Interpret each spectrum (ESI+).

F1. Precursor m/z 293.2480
1. mz[67.0555] = 23
2. mz[79.0547] = 26 [C6H7+]
3. mz[81.0705] = 81 [C6H9+]
4. mz[95.0863] = 100 [C7H11+ (loss of C12H22O2)]
5. mz[107.0866] = 14 [C8H11+ (loss of C11H22O2)]
6. mz[109.1017] = 51 [C8H13+ (loss of C11H20O2)]
7. mz[123.1175] = 16 [C9H15+ (loss of C10H18O2)]
8. mz[131.0845] = 19
9. mz[135.1174] = 20 [C10H15+ (loss of C9H18O2)]
10. mz[173.1327] = 15
Interpretation: Tentatively the lipid FA 18:3 methyl ester (C19H32O2, [M+H]+). Estimated probability 0.52. RT = 480 s

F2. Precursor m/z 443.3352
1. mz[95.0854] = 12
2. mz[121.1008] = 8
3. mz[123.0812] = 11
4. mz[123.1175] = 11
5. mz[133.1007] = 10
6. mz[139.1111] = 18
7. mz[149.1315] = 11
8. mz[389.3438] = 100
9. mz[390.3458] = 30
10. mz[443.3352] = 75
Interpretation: Small ions: 123.1175 C9H15+, 123.0812 C8H11O+, 95.0854 C7H11+. RT = 491 s

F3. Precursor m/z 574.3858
1. mz[86.0948] = 4
2. mz[104.1073] = 36 [C5H14NO+]
3. mz[146.9820] = 26 [C2H5NaO4P+]
4. mz[184.0742] = 14
5. mz[333.1588] = 5
6. mz[369.3369] = 15 [C23H45O3+]
7. mz[515.3116] = 100 [C25H49NaO7P+ (loss of C3H9N)]
8. mz[516.3121] = 28
9. mz[531.2672] = 5
10. mz[574.3820] = 25 [precursor]
Interpretation: Ion C28H58NNaO7P+, likely [M+Na]+ of C28H58NO7P; structure open. Likely class: Glycerophospholipids. Estimated probability 0.96. RT = 496 s

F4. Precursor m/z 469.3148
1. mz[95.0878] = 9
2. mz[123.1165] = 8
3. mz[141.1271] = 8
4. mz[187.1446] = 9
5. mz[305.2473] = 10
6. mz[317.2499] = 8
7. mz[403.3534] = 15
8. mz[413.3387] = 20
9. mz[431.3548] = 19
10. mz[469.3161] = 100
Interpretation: No confident match or formula. RT = 499 s

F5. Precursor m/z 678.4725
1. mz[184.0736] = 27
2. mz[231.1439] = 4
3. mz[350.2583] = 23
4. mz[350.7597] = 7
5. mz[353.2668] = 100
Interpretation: Composition C35H69NO9P+; not identified further. RT = 505 s

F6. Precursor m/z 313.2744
1. mz[81.0699] = 30 [C6H9+]
2. mz[83.0856] = 20 [C6H11+]
3. mz[85.1022] = 36 [C6H13+]
4. mz[95.0866] = 31 [C7H11+]
5. mz[111.0787] = 19
6. mz[313.2747] = 100 [precursor]
Interpretation: Composition C19H37O3+; not identified further. Estimated probability 1.00. RT = 507 s

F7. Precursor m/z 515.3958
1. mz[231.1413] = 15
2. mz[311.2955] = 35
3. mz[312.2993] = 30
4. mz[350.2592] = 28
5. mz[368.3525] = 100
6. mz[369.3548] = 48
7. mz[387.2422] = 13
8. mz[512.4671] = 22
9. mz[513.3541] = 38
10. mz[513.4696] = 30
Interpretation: Not annotated. RT = 507 s

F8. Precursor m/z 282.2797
1. mz[69.0705] = 45 [C5H9+]
2. mz[83.0863] = 100 [C6H11+ (loss of C12H25NO)]
3. mz[93.0705] = 62 [C7H9+ (loss of C11H27NO)]
4. mz[95.0861] = 62 [C7H11+ (loss of C11H25NO)]
5. mz[97.0654] = 59 [C6H9O+ (loss of C12H27N)]
6. mz[97.1017] = 71 [C7H13+ (loss of C11H23NO)]
7. mz[100.0763] = 55 [C5H10NO+ (loss of C13H26)]
8. mz[107.0864] = 58 [C8H11+ (loss of C10H25NO)]
9. mz[121.1015] = 62 [C9H13+ (loss of C9H23NO)]
10. mz[135.1171] = 81 [C10H15+ (loss of C8H21NO)]
Interpretation: Tentatively the lipid FA 18:1 amide (C18H35NO, [M+H]+). Estimated probability 0.51. RT = 508 s

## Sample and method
Sample origin: Homo sapiens
Instrument: maXis
Preparation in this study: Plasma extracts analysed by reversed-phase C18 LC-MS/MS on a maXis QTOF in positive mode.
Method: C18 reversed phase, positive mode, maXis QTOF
Material: blood plasma
Data set: ONR - Human-Plasma - QTOF
Repository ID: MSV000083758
